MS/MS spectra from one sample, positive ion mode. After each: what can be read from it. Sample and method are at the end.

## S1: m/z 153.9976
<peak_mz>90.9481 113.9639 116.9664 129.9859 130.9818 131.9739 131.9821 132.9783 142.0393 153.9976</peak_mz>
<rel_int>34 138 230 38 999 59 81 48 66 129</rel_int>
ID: Reads as inorganic or metal-containing ion. Eluted at 0.8 min.

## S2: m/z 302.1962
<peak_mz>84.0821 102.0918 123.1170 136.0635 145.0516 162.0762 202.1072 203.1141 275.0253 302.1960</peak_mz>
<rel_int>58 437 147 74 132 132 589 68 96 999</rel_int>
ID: [M+H]+ of C15H27NO5; best candidate, uncertain: CC1(C)CC(O)CC(C)(C)N1CCOC(=O)CCC(=O)O. Eluted at 0.6 min.
Ranked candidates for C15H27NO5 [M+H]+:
CC1(C)CC(O)CC(C)(C)N1CCOC(=O)CCC(=O)O 52%
other 48%
Annotated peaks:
302.1960 precursor
202.1072 C9H16NO4+
162.0762 C6H12NO4+
145.0516 C9H7NO+•
123.1170 C9H15+
102.0918 C5H12NO+
84.0821 C5H10N+

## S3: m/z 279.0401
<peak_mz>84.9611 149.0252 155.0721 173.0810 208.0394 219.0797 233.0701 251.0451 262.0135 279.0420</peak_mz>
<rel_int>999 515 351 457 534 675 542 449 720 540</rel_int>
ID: Probably not a sample metabolite as such: calcium adduct ion, CaC9H14NO5Na+. Eluted at 0.6 min.

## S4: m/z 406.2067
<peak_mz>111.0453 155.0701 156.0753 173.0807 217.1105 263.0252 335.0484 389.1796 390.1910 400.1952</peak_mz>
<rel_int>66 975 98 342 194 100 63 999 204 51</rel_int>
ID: Tentatively 1,4,7,14,17-pentaoxacyclotricosane-8,13,18,23-tetrone, O=C1CCCCC(=O)OCCOC(=O)CCCCC(=O)OCCOCCO1 or a related isomer (C18H28O9, [M+NH4]+). Likely class: Carboxylic acids and derivatives. Eluted at 0.8 min.
Ranked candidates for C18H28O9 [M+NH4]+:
1,4,7,14,17-pentaoxacyclotricosane-8,13,18,23-tetrone, O=C1CCCCC(=O)OCCOC(=O)CCCCC(=O)OCCOCCO1 38%
other 62%
Annotated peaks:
390.1910 C18H30O9+•
389.1796 C18H29O9+
217.1105 C13H15NO2+•
173.0807 C8H13O4+
111.0453 C6H7O2+

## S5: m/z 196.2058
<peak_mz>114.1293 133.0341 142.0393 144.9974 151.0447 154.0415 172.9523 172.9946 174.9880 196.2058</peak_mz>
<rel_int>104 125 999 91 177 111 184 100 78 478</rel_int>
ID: Tentative composition C13H26N+. A better scan would help confirm this. Some main peaks are unassigned, so the spectrum may be mixed. Eluted at 0.7 min.

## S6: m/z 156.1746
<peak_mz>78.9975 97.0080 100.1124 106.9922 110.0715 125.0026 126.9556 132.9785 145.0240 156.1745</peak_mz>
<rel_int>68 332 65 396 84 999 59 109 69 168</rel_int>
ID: The ion is C10H22N+. Some main peaks are unassigned, so the spectrum may be mixed. Eluted at 0.7 min.

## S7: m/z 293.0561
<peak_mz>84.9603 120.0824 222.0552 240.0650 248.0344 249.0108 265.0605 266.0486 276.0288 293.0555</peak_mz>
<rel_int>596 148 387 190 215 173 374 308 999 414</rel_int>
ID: Probably not a sample metabolite as such: iron adduct ion, FeC10H18N2O3Na+. Eluted at 0.6 min.

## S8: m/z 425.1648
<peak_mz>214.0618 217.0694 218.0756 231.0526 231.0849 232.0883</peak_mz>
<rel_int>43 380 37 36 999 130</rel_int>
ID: Tentative formulas, best first: C22H25N4O3S+, score 0.29. Eluted at 0.6 min.

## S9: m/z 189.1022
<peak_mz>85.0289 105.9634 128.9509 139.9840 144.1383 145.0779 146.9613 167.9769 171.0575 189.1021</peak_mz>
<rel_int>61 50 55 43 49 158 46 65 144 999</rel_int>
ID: Tentative composition C11H13N2O+. This spectrum alone may not be enough to confirm it. Eluted at 0.6 min.

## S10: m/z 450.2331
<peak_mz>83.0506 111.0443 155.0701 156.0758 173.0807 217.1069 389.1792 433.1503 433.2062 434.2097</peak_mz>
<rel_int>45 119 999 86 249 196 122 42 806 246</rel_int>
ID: [M+NH4]+ of C20H32O10, probably 1,4,7,14,17,20-hexaoxacyclohexacosane-8,13,21,26-tetrone, O=C1CCCCC(=O)OCCOCCOC(=O)CCCCC(=O)OCCOCCO1. Eluted at 0.7 min.
Ranked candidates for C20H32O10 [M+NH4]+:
1,4,7,14,17,20-hexaoxacyclohexacosane-8,13,21,26-tetrone, O=C1CCCCC(=O)OCCOCCOC(=O)CCCCC(=O)OCCOCCO1 74%
other 26%
Annotated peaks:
433.2062 C20H33O10+
389.1792 C18H29O9+
217.1069 C10H17O5+
173.0807 C8H13O4+
111.0443 C6H7O2+

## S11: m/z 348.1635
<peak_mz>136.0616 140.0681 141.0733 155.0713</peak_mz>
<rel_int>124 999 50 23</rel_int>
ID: Tentative formulas, best first: C13H27NNaO8+, score 0.12. Eluted at 0.7 min.

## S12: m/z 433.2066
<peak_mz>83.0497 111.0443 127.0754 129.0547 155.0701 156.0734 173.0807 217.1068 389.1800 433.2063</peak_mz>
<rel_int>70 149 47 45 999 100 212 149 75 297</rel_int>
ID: [M+H]+ of C20H32O10; best candidate, uncertain: 1,4,7,14,17,20-hexaoxacyclohexacosane-8,13,21,26-tetrone, O=C1CCCCC(=O)OCCOCCOC(=O)CCCCC(=O)OCCOCCO1. Likely class: Carboxylic acids and derivatives. Eluted at 0.8 min.
Ranked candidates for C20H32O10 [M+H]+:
1,4,7,14,17,20-hexaoxacyclohexacosane-8,13,21,26-tetrone, O=C1CCCCC(=O)OCCOCCOC(=O)CCCCC(=O)OCCOCCO1 67%
other 33%
Annotated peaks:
433.2063 precursor
389.1800 C18H29O9+
217.1068 C10H17O5+
173.0807 C8H13O4+
129.0547 C6H9O3+
127.0754 C7H11O2+
111.0443 C6H7O2+
83.0497 C5H7O+

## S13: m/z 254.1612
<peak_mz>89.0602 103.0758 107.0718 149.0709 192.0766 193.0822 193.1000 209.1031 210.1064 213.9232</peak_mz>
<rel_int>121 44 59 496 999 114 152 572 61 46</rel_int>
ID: Tentative composition C10H24NO6+. This spectrum alone may not be enough to confirm it. Some main peaks are unassigned, so the spectrum may be mixed. Eluted at 0.7 min.

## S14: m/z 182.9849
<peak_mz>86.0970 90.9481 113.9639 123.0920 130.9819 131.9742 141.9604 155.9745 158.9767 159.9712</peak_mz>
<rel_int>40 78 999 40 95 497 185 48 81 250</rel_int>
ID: Reads as inorganic or metal-containing ion. Eluted at 0.7 min.

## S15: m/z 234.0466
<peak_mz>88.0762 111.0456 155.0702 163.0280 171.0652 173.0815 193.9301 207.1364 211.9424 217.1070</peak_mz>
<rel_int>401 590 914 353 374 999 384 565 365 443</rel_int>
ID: No confident match or formula. Eluted at 0.6 min.

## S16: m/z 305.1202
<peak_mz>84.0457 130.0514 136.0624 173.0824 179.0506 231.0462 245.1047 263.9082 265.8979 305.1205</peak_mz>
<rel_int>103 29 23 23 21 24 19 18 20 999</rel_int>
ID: Fragments with one fitting formula: 84.0457 C4H6NO+. Possible markers: 84.0457 (glutamate or glutamine fragment). Eluted at 0.7 min.

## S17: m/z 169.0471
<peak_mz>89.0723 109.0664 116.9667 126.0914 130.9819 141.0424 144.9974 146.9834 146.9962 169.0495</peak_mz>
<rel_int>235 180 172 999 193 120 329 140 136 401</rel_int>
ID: Tentative composition C6H10NaO4+. A better scan would help confirm this. Some main peaks are unassigned, so the spectrum may be mixed. Eluted at 0.9 min.

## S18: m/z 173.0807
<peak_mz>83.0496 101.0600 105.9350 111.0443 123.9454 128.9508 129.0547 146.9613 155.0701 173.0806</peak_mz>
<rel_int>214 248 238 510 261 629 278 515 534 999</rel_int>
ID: The ion is C8H13O4+. Possibly formed in the source. Eluted at 0.6 min.

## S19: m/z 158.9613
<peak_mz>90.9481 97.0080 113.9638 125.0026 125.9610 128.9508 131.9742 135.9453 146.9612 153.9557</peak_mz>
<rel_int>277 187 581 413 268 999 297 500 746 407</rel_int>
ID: Reads as inorganic or metal-containing ion. Eluted at 0.9 min.

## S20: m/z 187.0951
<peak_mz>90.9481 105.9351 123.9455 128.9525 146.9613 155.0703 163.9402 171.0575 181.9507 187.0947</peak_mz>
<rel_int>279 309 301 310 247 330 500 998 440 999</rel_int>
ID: Reads as inorganic or metal-containing ion. A better scan would help confirm this. Eluted at 0.7 min.

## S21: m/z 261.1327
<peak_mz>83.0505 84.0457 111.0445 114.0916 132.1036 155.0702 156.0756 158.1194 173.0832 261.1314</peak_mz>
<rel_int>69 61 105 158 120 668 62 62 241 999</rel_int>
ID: Fragments with one fitting formula: 84.0457 C4H6NO+, 83.0505 C5H7O+. Eluted at 0.6 min.

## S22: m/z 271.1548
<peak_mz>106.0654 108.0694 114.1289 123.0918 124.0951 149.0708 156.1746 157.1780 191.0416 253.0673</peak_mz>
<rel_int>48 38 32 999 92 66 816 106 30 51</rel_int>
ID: Tentative composition C15H19N4O+. Eluted at 0.8 min.
Ranked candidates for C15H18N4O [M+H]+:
1,3-bis(5-amino-2-methylphenyl)urea, Cc1ccc(N)cc1NC(=O)Nc1cc(N)ccc1C 45%
1,3-bis(3-amino-4-methylphenyl)urea, Cc1ccc(NC(=O)Nc2ccc(C)c(N)c2)cc1N 5%
1,3-bis(3-amino-2-methylphenyl)urea, Cc1c(N)cccc1NC(=O)Nc1cccc(N)c1C 3%
other 47%
Annotated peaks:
149.0708 C8H9N2O+
123.0918 C7H11N2+
106.0654 C7H8N+

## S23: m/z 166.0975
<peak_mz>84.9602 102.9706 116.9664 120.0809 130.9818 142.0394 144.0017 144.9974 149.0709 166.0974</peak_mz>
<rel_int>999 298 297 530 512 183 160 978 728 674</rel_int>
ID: Likely formula C8H11N3O ([M+H]+, ion C8H12N3O+). Some main peaks are unassigned, so the spectrum may be mixed. Eluted at 0.7 min.

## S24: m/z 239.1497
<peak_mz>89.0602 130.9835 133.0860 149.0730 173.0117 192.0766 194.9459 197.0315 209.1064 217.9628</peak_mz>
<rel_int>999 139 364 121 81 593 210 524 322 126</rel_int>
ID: Likely formula C10H22O6 ([M+H]+, ion C10H23O6+). Some main peaks are unassigned, so the spectrum may be mixed. Eluted at 0.8 min.

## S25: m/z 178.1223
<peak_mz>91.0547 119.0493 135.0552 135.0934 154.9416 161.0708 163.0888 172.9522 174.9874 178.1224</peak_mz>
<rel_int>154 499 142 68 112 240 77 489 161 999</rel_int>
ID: The ion is C11H16NO+. A better scan would help confirm this. Eluted at 0.7 min.

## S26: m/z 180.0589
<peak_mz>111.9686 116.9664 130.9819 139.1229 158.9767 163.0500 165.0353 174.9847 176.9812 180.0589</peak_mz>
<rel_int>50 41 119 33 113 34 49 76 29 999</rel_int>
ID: Unassigned. Eluted at 0.7 min.

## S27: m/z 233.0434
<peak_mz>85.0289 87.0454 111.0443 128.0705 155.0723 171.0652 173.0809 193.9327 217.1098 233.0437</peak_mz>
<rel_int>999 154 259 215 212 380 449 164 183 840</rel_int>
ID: Tentative composition C12H9O5+. This spectrum alone may not be enough to confirm it. Eluted at 0.6 min.

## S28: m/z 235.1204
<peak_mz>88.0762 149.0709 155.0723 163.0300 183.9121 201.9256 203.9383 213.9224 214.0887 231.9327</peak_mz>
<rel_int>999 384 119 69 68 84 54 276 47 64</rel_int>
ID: Fragments with one fitting formula: 88.0762 C4H10NO+. Tentative formulas, best first: C11H15N4O2+, score 0.10. Eluted at 0.8 min.

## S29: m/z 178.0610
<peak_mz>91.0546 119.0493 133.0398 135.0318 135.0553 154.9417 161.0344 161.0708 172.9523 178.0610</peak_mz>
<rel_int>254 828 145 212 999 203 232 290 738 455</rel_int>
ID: The ion is C8H8N3O2+. Eluted at 0.6 min.

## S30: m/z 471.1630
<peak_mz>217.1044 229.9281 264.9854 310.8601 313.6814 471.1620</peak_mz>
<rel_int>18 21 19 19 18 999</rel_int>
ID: Tentative composition C20H32KO10+. Another ion of the same compound would help confirm this. Eluted at 0.8 min.

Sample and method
Source: Homo sapiens
Instrument: Q Exactive
Preparation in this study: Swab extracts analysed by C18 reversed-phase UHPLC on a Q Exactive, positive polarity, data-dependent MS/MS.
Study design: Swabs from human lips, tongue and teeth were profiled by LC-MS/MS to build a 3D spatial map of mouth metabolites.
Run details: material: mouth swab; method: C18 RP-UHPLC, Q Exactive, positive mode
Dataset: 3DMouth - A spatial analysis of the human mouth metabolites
Keywords: Human, Swab, Mouth, Teeth
